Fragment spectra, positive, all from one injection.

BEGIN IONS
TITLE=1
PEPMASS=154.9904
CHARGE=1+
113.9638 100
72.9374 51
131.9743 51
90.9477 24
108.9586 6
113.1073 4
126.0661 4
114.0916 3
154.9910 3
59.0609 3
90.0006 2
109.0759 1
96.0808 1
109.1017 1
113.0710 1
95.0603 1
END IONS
Likely inorganic or metal-containing ion. It comes off at 4.9 min.

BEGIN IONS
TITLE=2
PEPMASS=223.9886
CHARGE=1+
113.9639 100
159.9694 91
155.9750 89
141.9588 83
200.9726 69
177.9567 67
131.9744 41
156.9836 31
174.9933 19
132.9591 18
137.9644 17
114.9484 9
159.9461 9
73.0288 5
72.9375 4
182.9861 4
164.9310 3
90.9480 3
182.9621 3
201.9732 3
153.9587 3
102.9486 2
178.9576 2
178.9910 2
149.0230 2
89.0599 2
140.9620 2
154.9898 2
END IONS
Likely inorganic or metal-containing ion. It comes off at 4.9 min.

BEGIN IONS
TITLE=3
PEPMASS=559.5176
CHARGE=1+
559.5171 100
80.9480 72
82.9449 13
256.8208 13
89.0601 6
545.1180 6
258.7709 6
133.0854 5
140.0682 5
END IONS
The ion is C34H68N2NaO2+. Another ion of the same compound would help confirm this. It comes off at 4.9 min.

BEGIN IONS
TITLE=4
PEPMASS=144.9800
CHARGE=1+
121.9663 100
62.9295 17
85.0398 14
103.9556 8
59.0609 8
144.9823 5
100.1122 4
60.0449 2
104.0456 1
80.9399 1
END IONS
Unknown. It comes off at 5.0 min.

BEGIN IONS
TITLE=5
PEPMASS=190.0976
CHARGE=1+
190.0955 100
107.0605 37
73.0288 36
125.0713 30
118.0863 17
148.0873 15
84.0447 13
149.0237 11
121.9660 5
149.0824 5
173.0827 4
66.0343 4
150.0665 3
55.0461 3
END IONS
Losses from the precursor: C2H2O to 148.0873. Low-mass fragments fit 107.0605 C6H7N2+, 84.0447 C4H6NO+, 66.0343 C4H4N+. It comes off at 5.0 min.

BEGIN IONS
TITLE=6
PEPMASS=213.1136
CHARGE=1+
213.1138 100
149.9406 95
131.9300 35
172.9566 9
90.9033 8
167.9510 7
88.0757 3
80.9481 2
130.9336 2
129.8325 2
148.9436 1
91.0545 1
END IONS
Likely inorganic or metal-containing ion. It comes off at 5.0 min.

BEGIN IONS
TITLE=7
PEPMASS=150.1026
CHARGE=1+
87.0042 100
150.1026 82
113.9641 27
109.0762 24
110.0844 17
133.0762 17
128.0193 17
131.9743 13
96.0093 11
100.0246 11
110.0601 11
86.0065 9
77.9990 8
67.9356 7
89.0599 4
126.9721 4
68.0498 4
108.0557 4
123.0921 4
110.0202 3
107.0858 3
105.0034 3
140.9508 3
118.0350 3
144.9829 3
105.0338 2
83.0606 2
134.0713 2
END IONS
The ion is C8H12N3+. A better scan would help confirm this. It comes off at 5.0 min.

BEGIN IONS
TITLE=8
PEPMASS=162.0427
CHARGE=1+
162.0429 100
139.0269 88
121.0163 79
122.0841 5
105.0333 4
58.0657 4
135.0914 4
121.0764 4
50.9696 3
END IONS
Likely calcium adduct ion: CaC2H10N4O2+. It comes off at 5.0 min.

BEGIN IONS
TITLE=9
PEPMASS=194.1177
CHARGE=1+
194.1177 100 C11H16NO2+ precursor
135.0442 51 C8H7O2+ loss of C3H9N
58.0656 17 C3H8N+
107.0492 3 C7H7O+ loss of C4H9NO
136.0475 2
89.0598 1
95.0493 1
152.1187 1
END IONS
Ion C11H16NO2+, likely [M]+ of C11H16NO2; structure open. It comes off at 5.0 min.
Structure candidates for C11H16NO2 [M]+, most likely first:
(4-carboxyphenyl)methyl-trimethylazanium, C[N+](C)(C)Cc1ccc(C(=O)O)cc1 (57%)
(3-carboxyphenyl)methyl-trimethylazanium, C[N+](C)(C)Cc1cccc(C(=O)O)c1 (6%)
not listed (37%)

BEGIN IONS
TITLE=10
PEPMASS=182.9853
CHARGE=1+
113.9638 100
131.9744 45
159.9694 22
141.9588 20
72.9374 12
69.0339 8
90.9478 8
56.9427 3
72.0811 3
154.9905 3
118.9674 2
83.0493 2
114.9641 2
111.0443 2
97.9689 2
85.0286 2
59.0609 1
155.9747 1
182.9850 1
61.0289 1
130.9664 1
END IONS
Likely inorganic or metal-containing ion. It comes off at 5.0 min.

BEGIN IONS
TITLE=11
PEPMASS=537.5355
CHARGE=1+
282.2786 100 C18H36NO+
281.2948 30 C18H37N2+
299.3051 19 C18H39N2O+
283.2827 8
537.5391 6 C34H69N2O2+ precursor
80.9481 2
254.2481 1
310.3102 1
262.3114 1
END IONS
Tentatively N-[2-(hexadecanoylamino)ethyl]hexadecanamide, CCCCCCCCCCCCCCCC(=O)NCCNC(=O)CCCCCCCCCCCCCCC or a related isomer (C34H68N2O2, [M+H]+). Class: Fatty Acyls. It comes off at 5.0 min.
Structure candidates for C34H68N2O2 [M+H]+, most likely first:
N-[2-(hexadecanoylamino)ethyl]hexadecanamide, CCCCCCCCCCCCCCCC(=O)NCCNC(=O)CCCCCCCCCCCCCCC (68%)
not listed (32%)

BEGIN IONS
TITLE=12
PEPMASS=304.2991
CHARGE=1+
304.2996 100 C21H38N+ precursor
91.0543 54 C7H7+
212.2374 29 C14H30N+ loss of C7H8
101.0710 25
58.0656 17 C3H8N+
59.0609 11
90.9767 3
177.9396 3
113.0599 3
144.0815 2
117.8517 2
80.9479 2
END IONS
Likely Benzododecinium, CCCCCCCCCCCC[N+](C)(C)Cc1ccccc1 or a close isomer (C21H38N, [M]+). Class: Benzene and substituted derivatives. It comes off at 5.1 min.
Structure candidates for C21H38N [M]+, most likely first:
Benzododecinium, CCCCCCCCCCCC[N+](C)(C)Cc1ccccc1 (73%)
not listed (27%)

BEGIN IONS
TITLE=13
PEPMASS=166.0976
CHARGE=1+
124.0871 100 C6H10N3+ loss of C2H2O
166.0976 43 C8H12N3O+ precursor
84.9599 28
83.0606 9 C4H7N2+ loss of C4H5NO
148.0870 8 C8H10N3+ loss of H2O
125.0824 8
125.0711 8 C6H9N2O+ loss of C2H3N
102.9703 7
149.0715 5 C8H9N2O+ loss of NH3
84.0446 4
125.0907 3
59.0609 3
120.9809 3
107.0604 2
150.0660 2
69.0340 2
143.9967 2
123.0917 2
85.0287 1
149.0818 1
END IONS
Ion C8H12N3O+, likely [M+H]+ of C8H11N3O; structure open. It comes off at 5.1 min.
Structure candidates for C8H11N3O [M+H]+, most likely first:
N-(2,4-diaminophenyl)acetamide, CC(=O)Nc1ccc(N)cc1N (8%)
CC(=O)Nc1cnc(C)nc1C (in silico) (5%)
N-(2,5-dimethylpyrimidin-4-yl)acetamide, CC(=O)Nc1nc(C)ncc1C (in silico) (3%)
not listed (84%)

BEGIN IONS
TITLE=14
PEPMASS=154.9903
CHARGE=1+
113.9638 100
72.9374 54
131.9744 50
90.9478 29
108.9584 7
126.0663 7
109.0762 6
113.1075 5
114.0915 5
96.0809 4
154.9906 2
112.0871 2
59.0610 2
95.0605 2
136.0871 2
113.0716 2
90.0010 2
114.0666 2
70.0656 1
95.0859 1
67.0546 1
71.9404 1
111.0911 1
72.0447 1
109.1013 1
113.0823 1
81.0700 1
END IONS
Likely inorganic or metal-containing ion. It comes off at 5.1 min.

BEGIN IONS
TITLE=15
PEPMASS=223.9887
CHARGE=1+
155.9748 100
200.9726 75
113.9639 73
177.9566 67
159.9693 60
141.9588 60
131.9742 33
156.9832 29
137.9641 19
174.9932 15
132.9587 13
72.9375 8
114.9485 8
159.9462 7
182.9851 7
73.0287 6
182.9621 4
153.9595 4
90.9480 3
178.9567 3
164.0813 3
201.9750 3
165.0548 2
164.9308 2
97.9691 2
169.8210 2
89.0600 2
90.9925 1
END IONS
Likely inorganic or metal-containing ion. It comes off at 5.1 min.

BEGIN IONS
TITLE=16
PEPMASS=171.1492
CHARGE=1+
171.1494 100 C9H19N2O+ precursor
130.0613 81
89.0711 68 C3H9N2O+ loss of C6H10
72.0447 48 C3H6NO+ loss of C6H13N
100.1122 44 C6H14N+ loss of C3H5NO
83.0857 13 C6H11+ loss of C3H8N2O
147.9452 11
148.9772 5
88.9524 5
69.0703 3
85.0760 3
59.0609 3
72.0810 3
111.0915 3
112.0759 3
111.0549 3
89.9063 2
101.0713 2
116.0658 2
70.0653 2
113.0707 2
148.9440 2
55.0548 2
118.9007 2
71.0494 2
128.1431 2
END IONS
Ion C9H19N2O+, likely [M+H]+ of C9H18N2O; structure open. It comes off at 5.1 min.

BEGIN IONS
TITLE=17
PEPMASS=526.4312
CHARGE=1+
89.0598 100
133.0859 56
327.2016 25 C14H31O8+
73.0287 16 C3H5O2+
57.0705 16 C4H9+
177.1125 15
85.1012 6 C6H13+
80.9480 6
312.0427 5
64.9778 5
214.8570 4
END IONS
Tentatively CCCCCCCCCCCCCOCCOCCOCCOCCOCCOCCOCCO or a related isomer (C27H56O8, [M+NH4]+). Class: Organooxygen compounds. It comes off at 5.1 min.
Structure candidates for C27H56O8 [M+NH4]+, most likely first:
CCCCCCCCCCCCCOCCOCCOCCOCCOCCOCCOCCO (69%)
CC(C)CCCCCCCCCCOCCOCCOCCOCCOCCOCCOCCO (4%)
not listed (27%)

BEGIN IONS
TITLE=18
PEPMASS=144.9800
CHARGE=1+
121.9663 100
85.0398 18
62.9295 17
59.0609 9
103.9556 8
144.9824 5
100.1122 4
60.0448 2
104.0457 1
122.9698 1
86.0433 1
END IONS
Likely inorganic or metal-containing ion. A better scan would help confirm this. It comes off at 5.1 min.

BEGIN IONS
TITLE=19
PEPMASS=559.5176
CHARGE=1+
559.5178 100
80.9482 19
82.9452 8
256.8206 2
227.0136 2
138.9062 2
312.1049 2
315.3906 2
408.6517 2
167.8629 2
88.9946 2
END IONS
The ion is C34H68N2NaO2+. Another ion of the same compound would help confirm this. It comes off at 5.2 min.

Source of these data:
Source given for the study: environmental samples
Acquired on: Q Exactive
Preparation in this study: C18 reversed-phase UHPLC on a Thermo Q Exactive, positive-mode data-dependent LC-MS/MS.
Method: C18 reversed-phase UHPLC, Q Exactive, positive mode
Data set: EMP 500 Metabolomics
